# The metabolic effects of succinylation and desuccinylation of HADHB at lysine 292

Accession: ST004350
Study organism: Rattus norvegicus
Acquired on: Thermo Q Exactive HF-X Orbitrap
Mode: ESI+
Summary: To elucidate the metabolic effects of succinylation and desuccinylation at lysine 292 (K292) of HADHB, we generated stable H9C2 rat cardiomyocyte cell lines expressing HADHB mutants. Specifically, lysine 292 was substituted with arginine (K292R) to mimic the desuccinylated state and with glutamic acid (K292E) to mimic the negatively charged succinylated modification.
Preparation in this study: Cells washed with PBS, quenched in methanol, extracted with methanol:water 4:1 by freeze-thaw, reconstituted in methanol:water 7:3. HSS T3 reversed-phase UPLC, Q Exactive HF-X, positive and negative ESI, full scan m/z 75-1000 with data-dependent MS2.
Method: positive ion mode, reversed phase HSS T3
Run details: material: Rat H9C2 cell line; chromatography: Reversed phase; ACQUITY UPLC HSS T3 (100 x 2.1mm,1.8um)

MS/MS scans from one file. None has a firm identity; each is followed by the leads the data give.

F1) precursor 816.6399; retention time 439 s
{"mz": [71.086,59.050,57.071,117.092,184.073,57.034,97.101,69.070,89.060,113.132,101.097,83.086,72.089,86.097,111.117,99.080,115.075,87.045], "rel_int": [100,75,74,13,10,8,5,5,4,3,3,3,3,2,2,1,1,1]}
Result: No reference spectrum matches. Formula: undetermined. By mass alone: 117.092 C6H13O2+, 71.086 C5H11+, 59.050 C3H7O+, 57.071 C4H9+, 57.034 C3H5O+.

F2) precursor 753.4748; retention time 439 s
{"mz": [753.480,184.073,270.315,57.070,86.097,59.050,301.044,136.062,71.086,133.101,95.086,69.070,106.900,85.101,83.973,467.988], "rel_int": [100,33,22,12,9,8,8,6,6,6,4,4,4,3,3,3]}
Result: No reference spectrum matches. Formula: undetermined. By mass alone: 133.101 C10H13+, 95.086 C7H11+, 86.097 C5H12N+, 85.101 C6H13+, 71.086 C5H11+, 69.070 C5H9+, 59.050 C3H7O+, 57.070 C4H9+.

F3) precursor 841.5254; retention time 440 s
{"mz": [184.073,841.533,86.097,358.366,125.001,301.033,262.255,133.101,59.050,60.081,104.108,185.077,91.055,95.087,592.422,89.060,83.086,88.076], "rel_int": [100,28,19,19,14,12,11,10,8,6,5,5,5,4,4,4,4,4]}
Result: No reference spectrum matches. Formula: undetermined. By mass alone: 133.101 C10H13+, 104.108 C5H14NO+, 86.097 C5H12N+, 60.081 C3H10N+.

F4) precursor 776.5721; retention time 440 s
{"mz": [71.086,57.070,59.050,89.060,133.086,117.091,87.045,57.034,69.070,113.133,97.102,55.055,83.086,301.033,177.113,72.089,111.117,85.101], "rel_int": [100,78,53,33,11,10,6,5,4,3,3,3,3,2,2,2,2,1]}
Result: Tentative composition C38H82NO14+. Estimated probability 0.67.
Annotated peaks: 57.034 = C3H5O+; 57.070 = C4H9+; 59.050 = C3H7O+; 71.086 = C5H11+; 87.045 = C4H7O2+; 89.060 = C4H9O2+; 117.091 = C6H13O2+; 133.086 = C6H13O3+
Structure candidates for C38H78O14 [M+NH4]+, most likely first: 0.22 CCCCCCCCOCC(C)OCC(C)OCC(C)OCC(C)OCCOCCOCCOCCOCCOCCOCCOCCOCCO (in silico); 0.78 not listed

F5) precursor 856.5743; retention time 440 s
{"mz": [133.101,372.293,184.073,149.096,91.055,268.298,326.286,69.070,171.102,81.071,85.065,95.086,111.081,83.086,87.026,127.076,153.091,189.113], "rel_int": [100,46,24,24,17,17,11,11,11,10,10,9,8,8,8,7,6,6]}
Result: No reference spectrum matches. Formula: undetermined. By mass alone: 149.096 C10H13O+, 133.101 C10H13+, 111.081 C7H11O+, 95.086 C7H11+, 91.055 C7H7+, 85.065 C5H9O+, 83.086 C6H11+, 81.071 C6H9+, 69.070 C5H9+. Often a marker: 91.055 (benzyl or tropylium); isomers are possible.

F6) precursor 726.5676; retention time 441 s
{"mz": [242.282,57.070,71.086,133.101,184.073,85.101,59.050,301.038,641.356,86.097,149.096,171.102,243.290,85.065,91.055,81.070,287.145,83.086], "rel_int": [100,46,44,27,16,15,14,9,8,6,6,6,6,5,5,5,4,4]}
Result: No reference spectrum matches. Formula: undetermined. By mass alone: 171.102 C9H15O3+, 149.096 C10H13O+, 133.101 C10H13+, 86.097 C5H12N+, 85.101 C6H13+, 85.065 C5H9O+, 71.086 C5H11+, 57.070 C4H9+.

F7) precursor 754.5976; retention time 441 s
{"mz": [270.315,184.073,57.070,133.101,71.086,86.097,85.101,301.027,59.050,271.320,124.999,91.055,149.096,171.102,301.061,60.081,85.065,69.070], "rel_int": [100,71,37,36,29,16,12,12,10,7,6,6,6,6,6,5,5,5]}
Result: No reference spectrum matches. Formula: undetermined. By mass alone: 171.102 C9H15O3+, 149.096 C10H13O+, 133.101 C10H13+, 91.055 C7H7+, 86.097 C5H12N+, 85.101 C6H13+, 85.065 C5H9O+, 71.086 C5H11+, 69.070 C5H9+, 60.081 C3H10N+, 57.070 C4H9+.

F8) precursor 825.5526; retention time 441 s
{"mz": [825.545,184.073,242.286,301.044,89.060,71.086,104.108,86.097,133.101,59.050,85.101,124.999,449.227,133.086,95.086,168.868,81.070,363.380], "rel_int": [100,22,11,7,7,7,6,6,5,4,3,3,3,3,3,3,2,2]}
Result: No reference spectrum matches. Formula: undetermined. By mass alone: 133.101 C10H13+, 133.086 C6H13O3+, 104.108 C5H14NO+, 95.086 C7H11+, 89.060 C4H9O2+, 86.097 C5H12N+, 85.101 C6H13+, 81.070 C6H9+, 71.086 C5H11+, 59.050 C3H7O+. Often a marker: 104.108 (choline), 89.060 (polyethylene glycol unit); isomers are possible.

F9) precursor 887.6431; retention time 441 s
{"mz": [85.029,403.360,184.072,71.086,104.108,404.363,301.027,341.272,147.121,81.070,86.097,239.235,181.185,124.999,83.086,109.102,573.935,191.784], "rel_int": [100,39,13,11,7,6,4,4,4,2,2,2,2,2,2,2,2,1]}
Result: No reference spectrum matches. Formula: undetermined. By mass alone: 85.029 C4H5O2+, 71.086 C5H11+.

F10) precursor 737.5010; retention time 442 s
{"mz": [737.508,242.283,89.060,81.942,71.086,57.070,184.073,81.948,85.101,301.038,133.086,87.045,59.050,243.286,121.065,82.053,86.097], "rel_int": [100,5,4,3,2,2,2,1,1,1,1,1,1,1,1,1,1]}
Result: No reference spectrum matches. Formula: undetermined. By mass alone: 133.086 C6H13O3+, 121.065 C8H9O+, 89.060 C4H9O2+, 87.045 C4H7O2+, 86.097 C5H12N+, 85.101 C6H13+, 71.086 C5H11+, 59.050 C3H7O+, 57.070 C4H9+. Often a marker: 133.086 (polyethylene glycol unit), 89.060 (polyethylene glycol unit); isomers are possible.

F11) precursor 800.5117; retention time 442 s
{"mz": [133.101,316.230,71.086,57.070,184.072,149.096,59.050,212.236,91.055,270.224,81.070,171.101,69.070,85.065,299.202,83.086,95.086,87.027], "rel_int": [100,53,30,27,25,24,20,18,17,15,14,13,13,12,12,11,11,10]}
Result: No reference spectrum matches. Formula: undetermined. By mass alone: 149.096 C10H13O+, 133.101 C10H13+, 95.086 C7H11+, 91.055 C7H7+, 85.065 C5H9O+, 83.086 C6H11+, 81.070 C6H9+, 71.086 C5H11+, 69.070 C5H9+, 59.050 C3H7O+, 57.070 C4H9+. Often a marker: 91.055 (benzyl or tropylium); isomers are possible.

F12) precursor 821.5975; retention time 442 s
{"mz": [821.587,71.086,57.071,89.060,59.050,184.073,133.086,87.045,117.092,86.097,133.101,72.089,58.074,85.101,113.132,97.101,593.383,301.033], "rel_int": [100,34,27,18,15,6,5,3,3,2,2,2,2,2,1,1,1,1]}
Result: Tentative composition C40H86NO15+. What was isolated is the M+1 isotope of that ion. Estimated probability 0.56.

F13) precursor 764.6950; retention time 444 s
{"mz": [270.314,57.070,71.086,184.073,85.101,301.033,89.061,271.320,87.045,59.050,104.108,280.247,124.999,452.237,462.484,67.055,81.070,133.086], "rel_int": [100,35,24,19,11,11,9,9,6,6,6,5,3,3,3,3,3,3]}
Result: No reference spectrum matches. Formula: undetermined. By mass alone: 104.108 C5H14NO+, 87.045 C4H7O2+, 85.101 C6H13+, 71.086 C5H11+, 59.050 C3H7O+, 57.070 C4H9+.

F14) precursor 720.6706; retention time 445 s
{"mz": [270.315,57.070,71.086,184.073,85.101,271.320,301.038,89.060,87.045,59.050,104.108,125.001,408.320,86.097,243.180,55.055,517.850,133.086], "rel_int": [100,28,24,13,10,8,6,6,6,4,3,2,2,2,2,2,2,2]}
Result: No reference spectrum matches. Formula: undetermined. By mass alone: 89.060 C4H9O2+, 87.045 C4H7O2+, 85.101 C6H13+, 71.086 C5H11+, 57.070 C4H9+.

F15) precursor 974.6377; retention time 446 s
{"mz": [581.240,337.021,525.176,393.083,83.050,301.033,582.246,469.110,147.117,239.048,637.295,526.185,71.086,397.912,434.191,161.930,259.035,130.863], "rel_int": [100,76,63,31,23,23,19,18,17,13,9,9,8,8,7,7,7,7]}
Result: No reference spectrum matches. Formula: undetermined. By mass alone: 147.117 C11H15+, 71.086 C5H11+.

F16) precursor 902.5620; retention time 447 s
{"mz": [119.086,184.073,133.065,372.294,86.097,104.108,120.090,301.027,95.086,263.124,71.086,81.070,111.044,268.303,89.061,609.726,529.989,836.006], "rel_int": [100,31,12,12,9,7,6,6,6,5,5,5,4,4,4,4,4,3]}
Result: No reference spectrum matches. Formula: undetermined. By mass alone: 119.086 C9H11+, 104.108 C5H14NO+, 95.086 C7H11+, 86.097 C5H12N+, 81.070 C6H9+, 71.086 C5H11+.

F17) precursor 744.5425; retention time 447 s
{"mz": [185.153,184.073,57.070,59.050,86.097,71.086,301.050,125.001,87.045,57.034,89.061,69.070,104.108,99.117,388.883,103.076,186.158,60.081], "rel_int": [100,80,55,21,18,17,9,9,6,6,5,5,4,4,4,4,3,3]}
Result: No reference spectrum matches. Formula: undetermined. By mass alone: 87.045 C4H7O2+, 86.097 C5H12N+, 71.086 C5H11+, 59.050 C3H7O+, 57.070 C4H9+.

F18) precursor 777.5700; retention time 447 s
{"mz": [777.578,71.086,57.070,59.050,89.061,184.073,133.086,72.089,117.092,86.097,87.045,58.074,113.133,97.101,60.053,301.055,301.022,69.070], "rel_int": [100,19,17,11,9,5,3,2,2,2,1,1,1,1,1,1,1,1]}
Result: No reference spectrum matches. Formula: undetermined. By mass alone: 117.092 C6H13O2+, 113.133 C8H17+, 87.045 C4H7O2+, 86.097 C5H12N+, 71.086 C5H11+, 59.050 C3H7O+, 57.070 C4H9+.

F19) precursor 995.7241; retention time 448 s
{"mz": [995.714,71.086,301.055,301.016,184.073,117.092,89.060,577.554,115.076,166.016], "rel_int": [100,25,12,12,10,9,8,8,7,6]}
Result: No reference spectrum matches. Formula: undetermined. By mass alone: 117.092 C6H13O2+, 89.060 C4H9O2+, 71.086 C5H11+. Often a marker: 89.060 (polyethylene glycol unit); isomers are possible.

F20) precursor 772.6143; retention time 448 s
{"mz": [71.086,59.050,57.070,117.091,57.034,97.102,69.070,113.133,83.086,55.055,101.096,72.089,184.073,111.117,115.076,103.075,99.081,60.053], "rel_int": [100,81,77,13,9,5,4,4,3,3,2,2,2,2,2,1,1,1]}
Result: Ion C40H86NO12+, likely [M+NH4]+ of C40H82O12; structure open. Likely class: Organooxygen compounds. Estimated probability 0.82.
Annotated peaks: 57.034 = C3H5O+; 57.070 = C4H9+; 59.050 = C3H7O+; 69.070 = C5H9+; 71.086 = C5H11+; 97.102 = C7H13+; 117.091 = C6H13O2+

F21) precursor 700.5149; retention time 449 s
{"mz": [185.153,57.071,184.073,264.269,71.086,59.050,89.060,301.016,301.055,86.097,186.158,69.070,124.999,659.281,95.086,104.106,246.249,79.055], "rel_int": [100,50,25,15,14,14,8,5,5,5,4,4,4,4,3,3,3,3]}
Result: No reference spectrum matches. Formula: undetermined. By mass alone: 89.060 C4H9O2+, 71.086 C5H11+, 59.050 C3H7O+, 57.071 C4H9+.

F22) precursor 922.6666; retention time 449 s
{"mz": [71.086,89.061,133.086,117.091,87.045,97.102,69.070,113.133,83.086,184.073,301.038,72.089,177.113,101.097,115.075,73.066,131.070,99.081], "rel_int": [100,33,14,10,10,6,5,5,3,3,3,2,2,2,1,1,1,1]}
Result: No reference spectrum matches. Formula: undetermined. By mass alone: 117.091 C6H13O2+, 97.102 C7H13+, 87.045 C4H7O2+, 71.086 C5H11+.

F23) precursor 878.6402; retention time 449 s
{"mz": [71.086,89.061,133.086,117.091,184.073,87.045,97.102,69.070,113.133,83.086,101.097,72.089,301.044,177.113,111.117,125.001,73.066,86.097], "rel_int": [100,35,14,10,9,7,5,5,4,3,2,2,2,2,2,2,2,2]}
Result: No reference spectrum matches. Formula: undetermined. By mass alone: 117.091 C6H13O2+, 87.045 C4H7O2+, 71.086 C5H11+, 69.070 C5H9+.

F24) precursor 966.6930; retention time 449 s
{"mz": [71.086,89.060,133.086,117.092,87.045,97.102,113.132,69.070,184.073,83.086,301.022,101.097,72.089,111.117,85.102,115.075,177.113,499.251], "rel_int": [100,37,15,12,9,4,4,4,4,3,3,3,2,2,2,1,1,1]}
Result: Tentative composition C47H100NO18+. Estimated probability 0.71.
Annotated peaks: 69.070 = C5H9+; 71.086 = C5H11+; 87.045 = C4H7O2+; 89.060 = C4H9O2+; 97.102 = C7H13+; 113.132 = C8H17+; 117.092 = C6H13O2+; 133.086 = C6H13O3+
Structure candidates for C47H96O18 [M+NH4]+, most likely first: 0.19 CCCCCCCCCCCCCOCCOCCOCCOCCOCCOCCOCCOCCOCCOCCOCCOCCOCCOCCOCCOCCOCCO; 0.12 CC(C)CCCCCCCCCCOCCOCCOCCOCCOCCOCCOCCOCCOCCOCCOCCOCCOCCOCCOCCOCCOCCO; 0.69 not listed

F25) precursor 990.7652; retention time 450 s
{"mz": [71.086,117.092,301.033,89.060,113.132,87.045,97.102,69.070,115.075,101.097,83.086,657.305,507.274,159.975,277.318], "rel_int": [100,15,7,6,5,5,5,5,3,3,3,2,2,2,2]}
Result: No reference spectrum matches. Formula: undetermined. By mass alone: 117.092 C6H13O2+, 113.132 C8H17+, 97.102 C7H13+, 89.060 C4H9O2+, 87.045 C4H7O2+, 71.086 C5H11+.
